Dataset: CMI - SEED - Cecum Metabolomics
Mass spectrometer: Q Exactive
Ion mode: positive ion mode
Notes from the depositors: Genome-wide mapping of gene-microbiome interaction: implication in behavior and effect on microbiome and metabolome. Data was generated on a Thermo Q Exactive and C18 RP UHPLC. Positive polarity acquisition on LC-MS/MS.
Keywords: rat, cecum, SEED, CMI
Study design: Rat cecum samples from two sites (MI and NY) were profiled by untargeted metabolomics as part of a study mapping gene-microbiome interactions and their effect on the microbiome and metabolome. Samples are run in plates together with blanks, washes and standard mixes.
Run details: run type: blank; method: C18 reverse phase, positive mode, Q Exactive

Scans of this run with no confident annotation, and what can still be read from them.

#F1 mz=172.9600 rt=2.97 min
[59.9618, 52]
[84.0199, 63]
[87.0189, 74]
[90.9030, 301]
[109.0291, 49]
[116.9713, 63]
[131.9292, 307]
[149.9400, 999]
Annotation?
Reads as inorganic or metal-containing ion. (p = 0.80)

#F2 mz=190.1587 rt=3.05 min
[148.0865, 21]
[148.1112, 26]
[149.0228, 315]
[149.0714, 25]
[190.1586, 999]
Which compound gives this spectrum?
Tentative composition C13H20N+. A better scan would help confirm this.

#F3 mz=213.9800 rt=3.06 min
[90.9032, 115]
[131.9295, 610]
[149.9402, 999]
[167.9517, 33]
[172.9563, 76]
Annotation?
Reads as inorganic or metal-containing ion. (p = 0.80)

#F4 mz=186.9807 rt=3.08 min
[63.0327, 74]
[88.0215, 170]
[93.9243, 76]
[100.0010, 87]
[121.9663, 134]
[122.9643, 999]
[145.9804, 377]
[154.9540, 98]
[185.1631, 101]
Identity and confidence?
Reads as inorganic or metal-containing ion. (p = 0.80)

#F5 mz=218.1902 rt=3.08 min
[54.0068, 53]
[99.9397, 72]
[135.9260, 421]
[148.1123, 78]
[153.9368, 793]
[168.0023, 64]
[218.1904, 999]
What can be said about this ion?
Tentative composition C15H24N+. A better scan would help confirm this. Some main peaks are unassigned, so the spectrum may be mixed.

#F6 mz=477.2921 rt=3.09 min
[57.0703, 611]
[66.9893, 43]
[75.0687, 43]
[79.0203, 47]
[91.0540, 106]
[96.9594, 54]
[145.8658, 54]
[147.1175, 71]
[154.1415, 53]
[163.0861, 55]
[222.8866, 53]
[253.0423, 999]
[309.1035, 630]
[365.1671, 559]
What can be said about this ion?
Tentative composition C28H43FO3P+. (p = 0.62).
Peak formulas, by exact mass: m/z 365.1671 C20H27FO3P+; m/z 309.1035 C16H19FO3P+; m/z 91.0540 C7H7+; m/z 57.0703 C4H9+
Chance of each structure for C28H42FO3P [M+H]+: 35% CC(C)(C)c1ccc(OP(=O)(F)Oc2ccc(C(C)(C)C)cc2C(C)(C)C)c(C(C)(C)C)c1; 65% other

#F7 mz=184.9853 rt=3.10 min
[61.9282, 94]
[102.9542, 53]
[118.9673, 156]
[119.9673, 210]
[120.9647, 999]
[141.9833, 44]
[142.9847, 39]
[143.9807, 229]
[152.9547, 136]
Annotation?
Reads as inorganic or metal-containing ion. (p = 0.80)

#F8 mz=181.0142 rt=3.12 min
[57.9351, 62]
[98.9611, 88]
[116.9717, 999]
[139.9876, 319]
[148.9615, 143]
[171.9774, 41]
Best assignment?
Reads as inorganic or metal-containing ion. (p = 0.80)

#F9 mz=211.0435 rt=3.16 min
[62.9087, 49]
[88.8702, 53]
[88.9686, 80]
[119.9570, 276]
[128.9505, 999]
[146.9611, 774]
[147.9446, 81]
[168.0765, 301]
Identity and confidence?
Reads as inorganic or metal-containing ion. (p = 0.80)

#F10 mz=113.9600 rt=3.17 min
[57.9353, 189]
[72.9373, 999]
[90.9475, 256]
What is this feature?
Reads as inorganic or metal-containing ion. (p = 0.80)

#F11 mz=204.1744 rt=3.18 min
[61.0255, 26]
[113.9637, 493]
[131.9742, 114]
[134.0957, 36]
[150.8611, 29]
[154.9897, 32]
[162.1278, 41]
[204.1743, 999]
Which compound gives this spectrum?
Tentative composition C14H22N+. This spectrum alone may not be enough to confirm it.

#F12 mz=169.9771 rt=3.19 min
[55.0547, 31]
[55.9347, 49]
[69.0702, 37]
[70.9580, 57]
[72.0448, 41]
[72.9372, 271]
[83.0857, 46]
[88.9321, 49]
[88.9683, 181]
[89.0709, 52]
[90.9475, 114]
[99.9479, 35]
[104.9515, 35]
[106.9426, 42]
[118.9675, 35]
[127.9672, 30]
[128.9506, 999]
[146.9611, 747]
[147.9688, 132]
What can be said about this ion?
Reads as inorganic or metal-containing ion. (p = 0.80)

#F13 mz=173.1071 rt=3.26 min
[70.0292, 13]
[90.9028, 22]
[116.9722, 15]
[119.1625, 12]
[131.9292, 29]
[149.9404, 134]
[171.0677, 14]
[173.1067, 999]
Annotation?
Reads as inorganic or metal-containing ion. (p = 0.80)

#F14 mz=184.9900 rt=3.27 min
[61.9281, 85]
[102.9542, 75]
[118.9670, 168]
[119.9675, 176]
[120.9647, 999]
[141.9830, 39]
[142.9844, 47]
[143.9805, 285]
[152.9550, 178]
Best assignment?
Reads as inorganic or metal-containing ion. (p = 0.80)

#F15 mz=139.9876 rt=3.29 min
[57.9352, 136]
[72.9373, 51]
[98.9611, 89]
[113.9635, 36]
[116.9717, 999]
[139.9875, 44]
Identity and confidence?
Reads as inorganic or metal-containing ion. (p = 0.80)

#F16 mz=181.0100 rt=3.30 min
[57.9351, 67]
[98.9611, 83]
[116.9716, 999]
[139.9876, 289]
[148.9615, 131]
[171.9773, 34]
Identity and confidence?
Reads as inorganic or metal-containing ion. (p = 0.80)

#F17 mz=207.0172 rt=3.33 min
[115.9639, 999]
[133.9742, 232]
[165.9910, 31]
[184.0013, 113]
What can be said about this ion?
Reads as inorganic or metal-containing ion. (p = 0.80)

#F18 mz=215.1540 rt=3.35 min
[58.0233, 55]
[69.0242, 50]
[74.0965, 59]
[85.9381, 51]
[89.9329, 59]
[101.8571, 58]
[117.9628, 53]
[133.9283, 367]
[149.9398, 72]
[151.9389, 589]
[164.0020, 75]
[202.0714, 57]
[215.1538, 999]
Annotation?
Reads as inorganic or metal-containing ion. A better scan would help confirm this. (p = 0.78)

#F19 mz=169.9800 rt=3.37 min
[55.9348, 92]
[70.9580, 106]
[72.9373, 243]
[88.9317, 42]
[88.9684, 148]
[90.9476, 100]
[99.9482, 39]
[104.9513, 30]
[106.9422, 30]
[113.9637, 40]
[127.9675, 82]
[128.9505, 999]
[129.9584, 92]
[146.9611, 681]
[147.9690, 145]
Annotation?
Reads as inorganic or metal-containing ion. (p = 0.80)
